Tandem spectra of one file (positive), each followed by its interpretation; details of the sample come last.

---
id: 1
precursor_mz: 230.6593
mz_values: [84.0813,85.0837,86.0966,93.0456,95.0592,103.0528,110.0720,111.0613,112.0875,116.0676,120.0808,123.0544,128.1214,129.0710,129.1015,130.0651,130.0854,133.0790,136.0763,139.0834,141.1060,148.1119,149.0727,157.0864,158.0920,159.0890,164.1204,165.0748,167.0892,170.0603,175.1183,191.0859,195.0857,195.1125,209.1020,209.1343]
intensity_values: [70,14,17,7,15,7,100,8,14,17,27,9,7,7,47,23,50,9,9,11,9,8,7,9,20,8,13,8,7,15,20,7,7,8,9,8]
Unassigned. RT = 3.9 min

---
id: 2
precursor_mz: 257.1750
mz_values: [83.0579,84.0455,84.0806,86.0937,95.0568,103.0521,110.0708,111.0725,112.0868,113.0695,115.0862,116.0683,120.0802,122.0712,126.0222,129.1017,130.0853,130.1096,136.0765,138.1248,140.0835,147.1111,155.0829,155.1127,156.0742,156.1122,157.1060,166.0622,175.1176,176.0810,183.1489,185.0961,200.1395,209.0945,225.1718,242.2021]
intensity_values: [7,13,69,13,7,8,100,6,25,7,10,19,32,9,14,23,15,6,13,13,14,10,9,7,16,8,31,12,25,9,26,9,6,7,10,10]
Small ions: 120.0802 C8H10N+, 84.0806 C5H10N+. Commonly read as 120.0802 (phenylalanine immonium), 84.0806 (lysine or pipecolate immonium), though other structures fit. RT = 3.9 min

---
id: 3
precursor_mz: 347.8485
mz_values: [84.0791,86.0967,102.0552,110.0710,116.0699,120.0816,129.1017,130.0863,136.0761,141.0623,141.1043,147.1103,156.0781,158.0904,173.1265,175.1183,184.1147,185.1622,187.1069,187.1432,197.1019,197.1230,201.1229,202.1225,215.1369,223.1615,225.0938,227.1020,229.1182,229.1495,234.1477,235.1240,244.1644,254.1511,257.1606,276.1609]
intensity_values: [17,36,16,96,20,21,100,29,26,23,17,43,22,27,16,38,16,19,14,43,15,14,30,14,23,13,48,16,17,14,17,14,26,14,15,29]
Small ions: 136.0761 C8H10NO+, 130.0863 C6H12NO2+, 116.0699 C5H10NO2+, 102.0552 C4H8NO2+, 86.0967 C5H12N+. Commonly read as 136.0761 (tyrosine immonium), 86.0967 (leucine or isoleucine immonium), though other structures fit. RT = 3.9 min

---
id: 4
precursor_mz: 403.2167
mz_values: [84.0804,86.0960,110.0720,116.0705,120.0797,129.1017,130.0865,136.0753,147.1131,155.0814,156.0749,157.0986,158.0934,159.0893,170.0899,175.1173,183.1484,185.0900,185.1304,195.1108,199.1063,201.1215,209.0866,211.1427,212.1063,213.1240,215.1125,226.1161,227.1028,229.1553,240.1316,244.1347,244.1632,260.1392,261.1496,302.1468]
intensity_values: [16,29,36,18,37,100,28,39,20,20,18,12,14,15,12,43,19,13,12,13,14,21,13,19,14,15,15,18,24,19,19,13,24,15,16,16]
Small ions: 130.0865 C6H12NO2+, 120.0797 C8H10N+, 116.0705 C5H10NO2+, 86.0960 C5H12N+, 84.0804 C5H10N+. Commonly read as 120.0797 (phenylalanine immonium), 86.0960 (leucine or isoleucine immonium), 84.0804 (lysine or pipecolate immonium), though other structures fit. RT = 3.9 min

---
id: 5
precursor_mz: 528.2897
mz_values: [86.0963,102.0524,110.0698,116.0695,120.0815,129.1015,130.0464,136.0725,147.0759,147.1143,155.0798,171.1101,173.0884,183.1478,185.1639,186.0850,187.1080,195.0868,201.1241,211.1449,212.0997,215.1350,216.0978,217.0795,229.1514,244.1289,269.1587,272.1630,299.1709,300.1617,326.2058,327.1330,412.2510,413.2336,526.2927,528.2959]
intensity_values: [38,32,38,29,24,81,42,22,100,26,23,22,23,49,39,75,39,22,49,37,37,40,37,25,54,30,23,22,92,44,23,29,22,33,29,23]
Small ions: 147.0759 C5H11N2O3+, 120.0815 C8H10N+, 116.0695 C5H10NO2+, 86.0963 C5H12N+. Commonly read as 120.0815 (phenylalanine immonium), 86.0963 (leucine or isoleucine immonium), though other structures fit. RT = 3.9 min

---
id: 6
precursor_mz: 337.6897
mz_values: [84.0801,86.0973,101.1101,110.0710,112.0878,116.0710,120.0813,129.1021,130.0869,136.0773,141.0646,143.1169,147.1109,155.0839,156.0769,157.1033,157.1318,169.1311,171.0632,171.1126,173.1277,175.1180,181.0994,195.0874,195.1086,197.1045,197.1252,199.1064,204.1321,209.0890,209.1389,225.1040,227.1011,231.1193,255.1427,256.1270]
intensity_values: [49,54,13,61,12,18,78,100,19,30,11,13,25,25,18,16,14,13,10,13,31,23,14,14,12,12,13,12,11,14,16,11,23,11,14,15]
Small ions: 130.0869 C6H12NO2+, 120.0813 C8H10N+, 116.0710 C5H10NO2+, 86.0973 C5H12N+, 84.0801 C5H10N+. Commonly read as 120.0813 (phenylalanine immonium), 86.0973 (leucine or isoleucine immonium), 84.0801 (lysine or pipecolate immonium), though other structures fit. RT = 3.9 min

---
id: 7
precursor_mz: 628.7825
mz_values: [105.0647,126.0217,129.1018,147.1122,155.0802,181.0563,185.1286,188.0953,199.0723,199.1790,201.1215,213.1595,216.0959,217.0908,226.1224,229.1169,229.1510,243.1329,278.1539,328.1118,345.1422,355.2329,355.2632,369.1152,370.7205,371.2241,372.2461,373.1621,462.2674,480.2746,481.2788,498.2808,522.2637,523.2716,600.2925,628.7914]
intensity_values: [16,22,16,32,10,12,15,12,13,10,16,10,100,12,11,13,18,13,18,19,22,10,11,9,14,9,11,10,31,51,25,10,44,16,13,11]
Small ions: 147.1122 C6H15N2O2+, 105.0647 C3H9N2O2+. RT = 4.2 min

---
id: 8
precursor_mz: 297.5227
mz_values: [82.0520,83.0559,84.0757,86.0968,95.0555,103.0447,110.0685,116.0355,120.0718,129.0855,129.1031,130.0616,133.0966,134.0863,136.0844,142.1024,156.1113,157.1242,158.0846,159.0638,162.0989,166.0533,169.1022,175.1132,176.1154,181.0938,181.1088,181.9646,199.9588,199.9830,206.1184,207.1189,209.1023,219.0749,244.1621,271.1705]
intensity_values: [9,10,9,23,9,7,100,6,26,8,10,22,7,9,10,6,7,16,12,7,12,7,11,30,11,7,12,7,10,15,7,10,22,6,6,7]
Small ions: 86.0968 C5H12N+. Commonly read as 86.0968 (leucine or isoleucine immonium), though other structures fit. RT = 4.2 min

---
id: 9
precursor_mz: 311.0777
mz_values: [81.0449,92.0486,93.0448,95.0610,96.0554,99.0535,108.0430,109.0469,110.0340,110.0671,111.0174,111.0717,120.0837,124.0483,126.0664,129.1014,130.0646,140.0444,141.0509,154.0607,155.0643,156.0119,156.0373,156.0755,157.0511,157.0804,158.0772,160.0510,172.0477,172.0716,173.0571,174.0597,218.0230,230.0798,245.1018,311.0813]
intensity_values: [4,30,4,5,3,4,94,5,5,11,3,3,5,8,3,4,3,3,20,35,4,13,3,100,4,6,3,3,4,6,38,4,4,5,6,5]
[M+H]+ of C12H14N4O4S, probably Sulfadimethoxine, COc1cc(NS(=O)(=O)c2ccc(N)cc2)nc(OC)n1. Class: Benzene and substituted derivatives. RT = 4.3 min.
Fragment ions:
m/z 311.0813 C12H15N4O4S+ precursor
m/z 245.1018 C12H13N4O2+ (H2O2S lost)
m/z 218.0230 C6H8N3O4S+ from *S(=O)(=O)Nc1cc(OC)nc(OC)n1
m/z 173.0571 C9H7N3O+•
m/z 172.0716 C6H10N3O3+ (C6H5NOS lost)
m/z 156.0755 C6H10N3O2+ from *Nc1cc(OC)nc(OC)n1
m/z 156.0119 C6H6NO2S+ from *S(=O)(=O)c1ccc(N)cc1
m/z 154.0607 C6H8N3O2+ from *Nc1cc(OC)nc(OC)n1
m/z 110.0340 C4H4N3O+
m/z 108.0430 C4H4N4+•
m/z 95.0610 C5H7N2+
m/z 92.0486 C6H6N+ from *c1ccc(N)cc1
Chance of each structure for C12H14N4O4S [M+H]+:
Sulfadimethoxine, COc1cc(NS(=O)(=O)c2ccc(N)cc2)nc(OC)n1: 0.72
sulphamoprine, COc1cc(OC)nc(NS(=O)(=O)c2ccc(N)cc2)n1: 0.09
Sulfadoxine, COc1ncnc(NS(=O)(=O)c2ccc(N)cc2)c1OC: 0.05
other: 0.14

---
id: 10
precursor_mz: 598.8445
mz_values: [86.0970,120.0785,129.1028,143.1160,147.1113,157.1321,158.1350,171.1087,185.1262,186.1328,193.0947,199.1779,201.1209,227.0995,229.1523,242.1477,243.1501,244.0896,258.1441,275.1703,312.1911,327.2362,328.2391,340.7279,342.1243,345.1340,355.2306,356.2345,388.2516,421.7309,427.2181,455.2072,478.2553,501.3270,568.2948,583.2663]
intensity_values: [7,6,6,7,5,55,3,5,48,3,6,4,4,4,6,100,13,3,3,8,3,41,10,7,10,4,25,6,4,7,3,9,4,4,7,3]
Small ions: 129.1028 C6H13N2O+, 86.0970 C5H12N+. RT = 4.3 min

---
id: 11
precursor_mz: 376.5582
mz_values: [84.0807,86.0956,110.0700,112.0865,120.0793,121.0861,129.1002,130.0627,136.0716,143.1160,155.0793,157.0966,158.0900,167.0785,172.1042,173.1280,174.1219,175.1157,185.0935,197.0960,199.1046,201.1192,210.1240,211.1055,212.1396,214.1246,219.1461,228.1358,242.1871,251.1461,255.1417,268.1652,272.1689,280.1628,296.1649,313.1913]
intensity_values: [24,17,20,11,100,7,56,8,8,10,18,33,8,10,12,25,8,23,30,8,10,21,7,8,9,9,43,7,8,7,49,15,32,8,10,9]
Small ions: 121.0861 C5H13O3+, 86.0956 C5H12N+, 84.0807 C5H10N+. Commonly read as 86.0956 (leucine or isoleucine immonium), 84.0807 (lysine or pipecolate immonium), though other structures fit. RT = 4.3 min

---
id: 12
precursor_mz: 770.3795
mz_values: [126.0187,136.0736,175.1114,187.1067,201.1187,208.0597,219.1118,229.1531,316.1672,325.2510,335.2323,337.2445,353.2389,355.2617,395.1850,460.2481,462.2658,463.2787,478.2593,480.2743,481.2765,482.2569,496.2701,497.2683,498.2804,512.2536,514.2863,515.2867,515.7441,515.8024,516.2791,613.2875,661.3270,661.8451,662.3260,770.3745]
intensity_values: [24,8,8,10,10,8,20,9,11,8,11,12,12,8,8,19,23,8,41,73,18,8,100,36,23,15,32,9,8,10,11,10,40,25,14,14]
Small ions: 126.0187 C5H4NO3+. RT = 4.3 min

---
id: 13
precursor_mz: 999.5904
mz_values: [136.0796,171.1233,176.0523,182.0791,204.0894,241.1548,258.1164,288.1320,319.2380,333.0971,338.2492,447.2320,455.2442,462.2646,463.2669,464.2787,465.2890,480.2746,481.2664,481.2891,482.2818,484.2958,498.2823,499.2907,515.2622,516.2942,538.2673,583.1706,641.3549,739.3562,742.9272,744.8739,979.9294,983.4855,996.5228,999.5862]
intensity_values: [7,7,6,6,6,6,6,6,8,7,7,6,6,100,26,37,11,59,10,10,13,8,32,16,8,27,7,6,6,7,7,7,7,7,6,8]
Ion formula probably C52H80N8NaO10+. Another ion of the same compound would help confirm this. RT = 4.4 min.
Fragment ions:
m/z 999.5862 C52H80N8NaO10+ precursor
m/z 171.1233 C7H15N4O+

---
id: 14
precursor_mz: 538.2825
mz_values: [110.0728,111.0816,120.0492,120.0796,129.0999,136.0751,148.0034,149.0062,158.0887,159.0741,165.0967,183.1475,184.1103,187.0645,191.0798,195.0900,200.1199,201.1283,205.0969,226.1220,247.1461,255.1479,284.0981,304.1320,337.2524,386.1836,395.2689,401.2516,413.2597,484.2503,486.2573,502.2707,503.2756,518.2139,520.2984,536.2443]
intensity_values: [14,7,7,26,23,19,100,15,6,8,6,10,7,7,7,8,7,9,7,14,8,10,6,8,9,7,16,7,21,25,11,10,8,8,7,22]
Ion C26H45NNaO7S+, likely [M+Na]+ of C26H45NO7S; structure open. This scan alone may not settle the call. RT = 4.7 min.
Fragment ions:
m/z 413.2597 C22H39NO4S+•
m/z 304.1320 C15H23NNaO2S+
m/z 184.1103 C11H15NNa+
m/z 136.0751 C8H10NO+
m/z 120.0796 C8H10N+

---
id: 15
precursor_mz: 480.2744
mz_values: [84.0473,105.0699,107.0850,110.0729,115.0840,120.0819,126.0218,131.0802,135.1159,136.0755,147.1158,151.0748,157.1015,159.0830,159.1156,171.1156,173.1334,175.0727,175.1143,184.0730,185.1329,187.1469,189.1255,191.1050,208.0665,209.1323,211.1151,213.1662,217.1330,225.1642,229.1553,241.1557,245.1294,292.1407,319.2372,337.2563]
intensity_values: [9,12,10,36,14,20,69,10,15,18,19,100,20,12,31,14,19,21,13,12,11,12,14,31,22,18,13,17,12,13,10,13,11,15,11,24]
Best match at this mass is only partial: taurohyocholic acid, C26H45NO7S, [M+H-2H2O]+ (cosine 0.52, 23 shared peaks). Small ions: 159.1156 C12H15+, 157.1015 C12H13+, 147.1158 C11H15+, 135.1159 C10H15+, 131.0802 C5H11N2O2+, 107.0850 C8H11+, 105.0699 C8H9+. RT = 4.8 min

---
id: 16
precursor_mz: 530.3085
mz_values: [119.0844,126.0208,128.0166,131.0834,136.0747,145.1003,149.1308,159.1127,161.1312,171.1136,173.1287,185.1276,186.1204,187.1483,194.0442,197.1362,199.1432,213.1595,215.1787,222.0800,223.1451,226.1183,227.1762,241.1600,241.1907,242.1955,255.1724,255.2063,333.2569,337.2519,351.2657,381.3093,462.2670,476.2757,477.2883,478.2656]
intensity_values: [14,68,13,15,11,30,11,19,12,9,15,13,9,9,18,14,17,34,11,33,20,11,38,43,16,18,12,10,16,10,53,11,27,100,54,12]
Mass differences fit 3 H2O to 476.2757. Small ions: 145.1003 C11H13+. RT = 4.8 min

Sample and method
Sample origin: Mus musculus
Instrument: maXis
Background: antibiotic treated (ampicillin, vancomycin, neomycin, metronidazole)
Treatment: vehicle gavage
Method: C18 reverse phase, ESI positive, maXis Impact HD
Health: healthy
Extract: methanol-water (7:3)
Material: jejunum
Project: Antibiotic Mice All Tissue
